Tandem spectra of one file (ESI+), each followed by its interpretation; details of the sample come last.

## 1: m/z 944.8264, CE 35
strong (>30%): 603.535 [C39H71O4+] 617.513 [C39H69O5+]
medium (5-30%): 95.085 [C7H11+] 183.138 [C11H19O2+] 251.238 272.912 293.092 304.947 356.251 364.062 479.841 481.654 539.113 698.960 938.180 944.824 [C59H110NO7+ precursor]
weak (<5%): 98.109 99.946 103.902 169.121 [C10H17O2+]
Interpretation: Ion formula probably C59H110NO7+. Observed at 10.9 min.

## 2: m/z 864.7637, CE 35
strong (>30%): 551.502 [C35H67O4+] 591.497 [C37H67O5+]
medium (5-30%): 95.085 [C7H11+] 109.101 [C8H13+] 121.101 [C9H13+] 133.086 183.138 [C11H19O2+] 251.236 [C17H31O+] 279.231 [C18H31O2+] 565.479 [C35H65O5+]
weak (<5%): 93.069 123.117 135.116 153.127 [C10H17O+] 177.111 206.890 336.262 353.269 549.487 [C35H65O4+] 577.517 716.806 825.040
Interpretation: Ion formula probably C53H102NO7+. Observed at 10.9 min.

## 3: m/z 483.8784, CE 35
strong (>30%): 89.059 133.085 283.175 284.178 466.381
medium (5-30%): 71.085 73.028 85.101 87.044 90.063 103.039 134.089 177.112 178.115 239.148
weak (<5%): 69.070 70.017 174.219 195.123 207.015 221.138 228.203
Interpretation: By mass alone: 103.039 C4H7O3+, 89.059 C4H9O2+, 87.044 C4H7O2+, 85.101 C6H13+, 73.028 C3H5O2+, 71.085 C5H11+. The spectrum may be mixed. Observed at 10.9 min.

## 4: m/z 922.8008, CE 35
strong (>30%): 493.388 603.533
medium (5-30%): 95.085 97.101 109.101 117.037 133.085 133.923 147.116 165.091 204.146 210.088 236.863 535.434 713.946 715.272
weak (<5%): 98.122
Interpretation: By mass alone: 165.091 C10H13O2+, 147.116 C11H15+, 109.101 C8H13+, 97.101 C7H13+, 95.085 C7H11+. The spectrum may be mixed. Observed at 11.0 min.

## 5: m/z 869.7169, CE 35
strong (>30%): 468.375 493.388 [C30H53O5+] 494.392 578.520 869.718 [C53H98NaO7+ precursor]
medium (5-30%): 95.085 [C7H11+] 109.101 [C8H13+] 135.117 [C10H15+] 207.914 220.266 423.192 467.372 [C28H51O5+] 500.945 510.425 577.515 [C35H70NaO4+] 678.049 837.678
weak (<5%): 97.101 [C7H13+] 98.085 98.947 101.066 128.960
Interpretation: Ion formula probably C53H98NaO7+. Observed at 11.0 min.

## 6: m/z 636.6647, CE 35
strong (>30%): 89.059 133.086 268.299 [C18H38N+] 618.654 [C42H84NO+ (H2O lost)] 636.664 [C42H86NO2+ precursor]
medium (5-30%): 85.101 [C6H13+] 87.044 [C4H7O2+] 97.101 [C7H13+] 177.112 192.049 199.124 221.137 240.235 286.310 [C18H40NO+] 368.388 [C24H50NO+] 463.919 555.863
weak (<5%): 102.067 189.243
Interpretation: C42H86NO2+; most likely C42H85NO2 as [M+H]+. No structure assigned. The spectrum may be mixed. Observed at 11.0 min.
Structure candidates for C42H85NO2 [M+H]+, most likely first: N-[(2S,3R)-3-hydroxyoctadecan-2-yl]tetracosanamide, CCCCCCCCCCCCCCCCCCCCCCCC(=O)NC(C)C(O)CCCCCCCCCCCCCCC 30%; N-(1-hydroxyoctadecan-2-yl)tetracosanamide, CCCCCCCCCCCCCCCCCCCCCCCC(=O)NC(CO)CCCCCCCCCCCCCCCC 5%; none of these 65%

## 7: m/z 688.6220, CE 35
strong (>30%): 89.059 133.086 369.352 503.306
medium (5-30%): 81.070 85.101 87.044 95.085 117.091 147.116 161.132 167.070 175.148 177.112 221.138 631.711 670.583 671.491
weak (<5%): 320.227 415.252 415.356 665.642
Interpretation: By mass alone: 167.070 C9H11O3+, 161.132 C12H17+, 147.116 C11H15+, 117.091 C6H13O2+, 95.085 C7H11+, 89.059 C4H9O2+, 87.044 C4H7O2+, 85.101 C6H13+, 81.070 C6H9+. The spectrum may be mixed. Observed at 11.0 min.

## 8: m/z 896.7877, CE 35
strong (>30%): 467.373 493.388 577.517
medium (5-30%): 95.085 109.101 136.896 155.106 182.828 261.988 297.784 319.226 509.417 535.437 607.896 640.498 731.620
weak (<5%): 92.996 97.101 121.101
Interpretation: By mass alone: 155.106 C9H15O2+, 109.101 C8H13+, 95.085 C7H11+. Observed at 11.0 min.

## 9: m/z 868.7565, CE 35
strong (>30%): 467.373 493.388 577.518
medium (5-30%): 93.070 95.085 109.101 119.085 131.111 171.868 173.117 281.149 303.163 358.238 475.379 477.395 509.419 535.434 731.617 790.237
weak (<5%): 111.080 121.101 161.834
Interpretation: By mass alone: 173.117 C9H17O3+, 119.085 C9H11+, 109.101 C8H13+, 95.085 C7H11+, 93.070 C7H9+. Observed at 11.0 min.

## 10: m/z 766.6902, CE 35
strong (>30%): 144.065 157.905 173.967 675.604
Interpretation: Composition C47H92NO6+; not identified further. A better scan would help confirm this. Some main peaks are unassigned, so the spectrum may be mixed. Observed at 11.0 min.

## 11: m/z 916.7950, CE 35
strong (>30%): 603.533 [C39H71O4+] 617.513 [C39H69O5+]
medium (5-30%): 95.085 [C7H11+] 183.137 [C11H19O2+] 251.236 [C17H31O+] 279.231 [C18H31O2+]
weak (<5%): 109.101 121.101 135.116 153.127 169.159 265.252 339.289 853.649
Interpretation: Ion formula probably C57H106NO7+. Observed at 11.0 min.

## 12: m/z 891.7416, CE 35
strong (>30%): 165.091 [C10H13O2+] 429.372 [C29H49O2+] 578.521 592.501 617.513 [C39H69O5+] 618.517 873.731 [C58H97O5+ (H2O lost)]
medium (5-30%): 95.085 [C7H11+] 97.101 [C7H13+] 109.101 [C8H13+] 153.127 [C10H17O+] 189.091 [C12H13O2+] 191.106 [C12H15O2+] 203.106 [C13H15O2+] 279.231 [C18H31O2+] 427.357 [C29H47O2+] 447.383 [C29H51O3+] 577.517 [C37H69O4+] 591.497 [C37H67O5+] 828.694 [C56H92O4+•] 828.815 855.725
Interpretation: Ion formula probably C58H99O6+. This ion alone may not settle the call. The spectrum may be mixed. Observed at 11.0 min.

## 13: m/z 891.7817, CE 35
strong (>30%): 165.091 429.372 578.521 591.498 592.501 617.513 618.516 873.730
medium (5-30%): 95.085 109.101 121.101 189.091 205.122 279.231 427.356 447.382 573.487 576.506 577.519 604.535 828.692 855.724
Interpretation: Ion formula probably C55H104NO7+. Observed at 11.0 min.

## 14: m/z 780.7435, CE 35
strong (>30%): 392.389 [C26H50NO+] 762.732 [C49H96NO4+ (H2O lost)]
medium (5-30%): 362.378 [C25H48N+] 374.378 [C26H48N+] 380.389 410.398 [C26H52NO2+] 744.722 [C49H94NO3+ (2 H2O lost)] 780.743 [C49H98NO5+ precursor]
weak (<5%): 95.085 370.367
Interpretation: Tentatively the lipid Cer 49:1;O4 (C49H97NO5, [M+H]+). Observed at 11.0 min.

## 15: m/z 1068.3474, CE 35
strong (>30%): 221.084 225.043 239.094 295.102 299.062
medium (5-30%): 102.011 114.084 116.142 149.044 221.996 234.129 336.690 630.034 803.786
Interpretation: Reads as siloxane background ion. A better scan would help confirm this. Observed at 11.0 min.

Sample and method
Sample origin: Homo sapiens
Mass spectrometer: Obitrap ID-X Tribrid
Method: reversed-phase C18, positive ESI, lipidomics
Clinical group: deceased body donor
Decomposition stage: Skeletonised
Time: 219 days post-mortem
Material: tibial bone
Dataset: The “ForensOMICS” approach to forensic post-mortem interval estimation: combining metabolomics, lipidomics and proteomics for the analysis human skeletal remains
